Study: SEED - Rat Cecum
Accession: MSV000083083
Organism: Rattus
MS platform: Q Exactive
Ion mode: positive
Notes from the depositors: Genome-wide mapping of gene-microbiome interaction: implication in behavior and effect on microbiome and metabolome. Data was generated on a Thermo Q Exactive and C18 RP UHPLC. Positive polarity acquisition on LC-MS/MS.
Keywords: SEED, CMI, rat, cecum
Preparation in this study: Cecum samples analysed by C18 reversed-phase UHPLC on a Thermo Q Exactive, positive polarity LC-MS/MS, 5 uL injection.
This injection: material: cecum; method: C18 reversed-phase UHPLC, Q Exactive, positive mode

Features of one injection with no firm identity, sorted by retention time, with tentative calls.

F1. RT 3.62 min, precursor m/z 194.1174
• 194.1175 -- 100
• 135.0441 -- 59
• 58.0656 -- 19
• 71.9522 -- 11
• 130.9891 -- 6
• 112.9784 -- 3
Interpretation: Likely formula C11H16NO2 ([M]+, ion C11H16NO2+). Estimated probability 0.81.
Possible structures for C11H16NO2 [M]+ (probability): 48% (4-carboxyphenyl)methyl-trimethylazanium, C[N+](C)(C)Cc1ccc(C(=O)O)cc1 | 3% (3-carboxyphenyl)methyl-trimethylazanium, C[N+](C)(C)Cc1cccc(C(=O)O)c1 | 49% none of these
Peak formulas, by exact mass: 194.1175: precursor | 135.0441: C8H7O2+ loss of C3H9N | 58.0656: C3H8N+

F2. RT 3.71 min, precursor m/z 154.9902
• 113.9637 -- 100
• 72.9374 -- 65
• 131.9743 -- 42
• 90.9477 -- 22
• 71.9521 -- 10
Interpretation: Likely inorganic or metal-containing ion. Estimated probability 0.80.

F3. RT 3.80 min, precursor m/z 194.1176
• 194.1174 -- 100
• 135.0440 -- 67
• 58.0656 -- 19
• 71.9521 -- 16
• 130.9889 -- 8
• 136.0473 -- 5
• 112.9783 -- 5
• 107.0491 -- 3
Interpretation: Likely formula C11H16NO2 ([M]+, ion C11H16NO2+). Estimated probability 0.81.
Possible structures for C11H16NO2 [M]+ (probability): 48% (4-carboxyphenyl)methyl-trimethylazanium, C[N+](C)(C)Cc1ccc(C(=O)O)cc1 | 3% (3-carboxyphenyl)methyl-trimethylazanium, C[N+](C)(C)Cc1cccc(C(=O)O)c1 | 49% none of these
Peak formulas, by exact mass: 194.1174: precursor | 135.0440: C8H7O2+ loss of C3H9N | 107.0491: C7H7O+ loss of C4H9NO | 58.0656: C3H8N+

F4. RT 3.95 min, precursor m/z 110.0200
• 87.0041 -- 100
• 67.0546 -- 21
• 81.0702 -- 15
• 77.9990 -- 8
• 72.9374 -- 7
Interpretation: Likely magnesium adduct ion: MgC2H4N3O+. A better scan would help confirm this. Estimated probability 0.90.

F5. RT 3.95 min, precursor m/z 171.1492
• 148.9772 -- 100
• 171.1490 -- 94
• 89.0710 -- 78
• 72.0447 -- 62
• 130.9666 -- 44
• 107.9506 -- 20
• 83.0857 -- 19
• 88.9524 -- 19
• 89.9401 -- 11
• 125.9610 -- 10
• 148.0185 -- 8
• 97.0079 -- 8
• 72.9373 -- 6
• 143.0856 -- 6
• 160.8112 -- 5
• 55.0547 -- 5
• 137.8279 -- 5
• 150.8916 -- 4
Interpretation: Best ion formula, uncertain: C9H19N2O+.

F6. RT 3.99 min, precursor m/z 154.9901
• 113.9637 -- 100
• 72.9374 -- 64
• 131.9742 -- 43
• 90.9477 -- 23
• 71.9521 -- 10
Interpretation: Likely inorganic or metal-containing ion. Estimated probability 0.80.

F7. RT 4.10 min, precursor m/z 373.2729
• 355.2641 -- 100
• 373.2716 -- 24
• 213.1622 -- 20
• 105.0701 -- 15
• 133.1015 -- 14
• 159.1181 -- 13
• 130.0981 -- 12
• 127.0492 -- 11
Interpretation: Likely formula C24H36O3 ([M+H]+, ion C24H37O3+). Likely class: Steroids and steroid derivatives. Estimated probability 0.82.
Possible structures for C24H40O5 [M+H-2H2O]+ (probability): 11% cholic acid, CC(CCC(=O)O)C1CCC2C3C(O)CC4CC(O)CCC4(C)C3CC(O)C12C | 89% none of these
Peak formulas, by exact mass: 373.2716: precursor | 355.2641: C24H35O2+ loss of H2O | 133.1015: C10H13+ | 105.0701: C8H9+

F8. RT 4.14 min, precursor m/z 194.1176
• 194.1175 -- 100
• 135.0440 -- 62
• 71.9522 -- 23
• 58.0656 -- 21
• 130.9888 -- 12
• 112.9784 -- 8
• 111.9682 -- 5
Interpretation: Likely formula C11H16NO2 ([M]+, ion C11H16NO2+). Estimated probability 0.81.
Possible structures for C11H16NO2 [M]+ (probability): 48% (4-carboxyphenyl)methyl-trimethylazanium, C[N+](C)(C)Cc1ccc(C(=O)O)cc1 | 3% (3-carboxyphenyl)methyl-trimethylazanium, C[N+](C)(C)Cc1cccc(C(=O)O)c1 | 49% none of these
Peak formulas, by exact mass: 194.1175: precursor | 135.0440: C8H7O2+ loss of C3H9N | 58.0656: C3H8N+

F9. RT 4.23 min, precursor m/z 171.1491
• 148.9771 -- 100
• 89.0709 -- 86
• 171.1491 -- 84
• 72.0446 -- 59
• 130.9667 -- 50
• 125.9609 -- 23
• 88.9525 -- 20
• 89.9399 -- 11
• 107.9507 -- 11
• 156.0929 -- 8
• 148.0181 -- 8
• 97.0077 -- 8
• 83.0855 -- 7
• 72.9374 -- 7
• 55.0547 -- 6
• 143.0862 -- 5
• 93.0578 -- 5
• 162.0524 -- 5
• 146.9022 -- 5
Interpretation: Best ion formula, uncertain: C9H19N2O+.

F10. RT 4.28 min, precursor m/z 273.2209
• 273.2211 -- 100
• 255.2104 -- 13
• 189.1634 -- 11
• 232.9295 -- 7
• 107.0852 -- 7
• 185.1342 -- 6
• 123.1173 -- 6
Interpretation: Likely formula C19H28O ([M+H]+, ion C19H29O+). Estimated probability 0.70.
Possible structures (probability): 28% 5a-Androst-3-en-17-one, CC12CCC3C(CCC4C=CCCC43C)C1CCC2=O as [M+H]+ | 5% Dihydrotestosterone, CC12CCC3C(CCC4CC(=O)CCC43C)C1CCC2O as [M+H-H2O]+ | 4% CC12CCCC=C1C=CC1C2CCC2(C)C(O)CCC12 as [M+H]+ | 63% none of these
Peak formulas, by exact mass: 273.2211: precursor | 255.2104: C19H27+ loss of H2O | 189.1634: C14H21+ loss of C5H8O | 123.1173: C9H15+ | 107.0852: C8H11+

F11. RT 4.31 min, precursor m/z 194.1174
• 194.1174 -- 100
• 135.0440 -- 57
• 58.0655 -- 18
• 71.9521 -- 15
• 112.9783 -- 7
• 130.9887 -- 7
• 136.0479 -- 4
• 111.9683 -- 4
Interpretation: Likely formula C11H16NO2 ([M]+, ion C11H16NO2+). Estimated probability 0.81.
Possible structures for C11H16NO2 [M]+ (probability): 48% (4-carboxyphenyl)methyl-trimethylazanium, C[N+](C)(C)Cc1ccc(C(=O)O)cc1 | 3% (3-carboxyphenyl)methyl-trimethylazanium, C[N+](C)(C)Cc1cccc(C(=O)O)c1 | 49% none of these
Peak formulas, by exact mass: 194.1174: precursor | 135.0440: C8H7O2+ loss of C3H9N | 58.0655: C3H8N+

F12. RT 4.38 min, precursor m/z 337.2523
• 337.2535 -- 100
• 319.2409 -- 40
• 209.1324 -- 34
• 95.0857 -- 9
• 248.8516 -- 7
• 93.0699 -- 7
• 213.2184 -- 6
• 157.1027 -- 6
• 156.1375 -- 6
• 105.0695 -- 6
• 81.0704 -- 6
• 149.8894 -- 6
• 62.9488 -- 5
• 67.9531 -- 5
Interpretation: Best ion formula, uncertain: C24H33O+. Estimated probability 0.68.
Peak formulas, by exact mass: 337.2535: precursor | 319.2409: C24H31+ loss of H2O | 209.1324: C16H17+ | 105.0695: C8H9+ | 95.0857: C7H11+ | 93.0699: C7H9+ | 81.0704: C6H9+

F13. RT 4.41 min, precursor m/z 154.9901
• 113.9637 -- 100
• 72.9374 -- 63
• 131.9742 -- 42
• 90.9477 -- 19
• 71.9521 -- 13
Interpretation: Likely inorganic or metal-containing ion. Estimated probability 0.80.

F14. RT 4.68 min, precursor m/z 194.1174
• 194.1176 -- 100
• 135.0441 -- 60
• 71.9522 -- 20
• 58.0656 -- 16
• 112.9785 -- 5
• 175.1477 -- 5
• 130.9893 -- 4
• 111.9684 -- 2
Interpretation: Likely formula C11H16NO2 ([M]+, ion C11H16NO2+). Estimated probability 0.80.
Possible structures for C11H16NO2 [M]+ (probability): 48% (4-carboxyphenyl)methyl-trimethylazanium, C[N+](C)(C)Cc1ccc(C(=O)O)cc1 | 3% (3-carboxyphenyl)methyl-trimethylazanium, C[N+](C)(C)Cc1cccc(C(=O)O)c1 | 49% none of these
Peak formulas, by exact mass: 194.1176: precursor | 135.0441: C8H7O2+ loss of C3H9N | 58.0656: C3H8N+

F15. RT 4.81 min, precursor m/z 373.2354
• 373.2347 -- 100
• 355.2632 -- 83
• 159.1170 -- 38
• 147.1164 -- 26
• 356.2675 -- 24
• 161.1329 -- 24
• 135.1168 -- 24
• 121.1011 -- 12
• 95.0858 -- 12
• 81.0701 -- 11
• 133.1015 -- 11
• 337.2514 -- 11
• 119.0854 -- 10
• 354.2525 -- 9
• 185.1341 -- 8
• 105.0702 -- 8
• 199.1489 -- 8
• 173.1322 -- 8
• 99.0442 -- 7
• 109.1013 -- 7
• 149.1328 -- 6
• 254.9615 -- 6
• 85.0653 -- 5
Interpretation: Best ion formula, uncertain: C21H34NaO4+. Estimated probability 0.50.
Possible structures for C21H34O4 [M+Na]+ (probability): 38% Tetrahydrocorticosterone, CC12CC(O)C3C(CCC4CC(O)CCC43C)C1CCC2C(=O)CO | 62% none of these
Peak formulas, by exact mass: 373.2347: precursor | 199.1489: C15H19+ | 173.1322: C13H17+ | 161.1329: C12H17+ | 159.1170: C12H15+ | 149.1328: C11H17+ | 147.1164: C11H15+ | 135.1168: C10H15+ | 133.1015: C10H13+ | 121.1011: C9H13+ | 119.0854: C9H11+ | 109.1013: C8H13+ | 105.0702: C8H9+ | 99.0442: C5H7O2+ | 95.0858: C7H11+ | 85.0653: C5H9O+ | 81.0701: C6H9+

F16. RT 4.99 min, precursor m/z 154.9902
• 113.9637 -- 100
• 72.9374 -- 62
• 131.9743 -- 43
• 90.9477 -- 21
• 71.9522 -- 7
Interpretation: Likely inorganic or metal-containing ion. Estimated probability 0.80.

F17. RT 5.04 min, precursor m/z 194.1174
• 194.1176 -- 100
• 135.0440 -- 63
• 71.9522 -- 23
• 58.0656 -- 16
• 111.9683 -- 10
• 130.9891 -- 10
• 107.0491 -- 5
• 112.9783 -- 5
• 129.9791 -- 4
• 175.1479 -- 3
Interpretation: Likely formula C11H16NO2 ([M]+, ion C11H16NO2+). Estimated probability 0.81.
Possible structures for C11H16NO2 [M]+ (probability): 48% (4-carboxyphenyl)methyl-trimethylazanium, C[N+](C)(C)Cc1ccc(C(=O)O)cc1 | 3% (3-carboxyphenyl)methyl-trimethylazanium, C[N+](C)(C)Cc1cccc(C(=O)O)c1 | 49% none of these
Peak formulas, by exact mass: 194.1176: precursor | 135.0440: C8H7O2+ loss of C3H9N | 107.0491: C7H7O+ loss of C4H9NO | 58.0656: C3H8N+

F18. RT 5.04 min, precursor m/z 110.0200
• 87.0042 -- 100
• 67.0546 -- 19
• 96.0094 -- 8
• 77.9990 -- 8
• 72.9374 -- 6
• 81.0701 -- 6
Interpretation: Likely magnesium adduct ion: MgC2H4N3O+. A better scan would help confirm this. Estimated probability 0.90.

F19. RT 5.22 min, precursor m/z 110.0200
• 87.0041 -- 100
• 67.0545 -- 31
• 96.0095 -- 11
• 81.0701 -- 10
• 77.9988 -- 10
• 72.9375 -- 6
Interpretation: Likely magnesium adduct ion: MgC2H4N3O+. A better scan would help confirm this. Estimated probability 0.90.
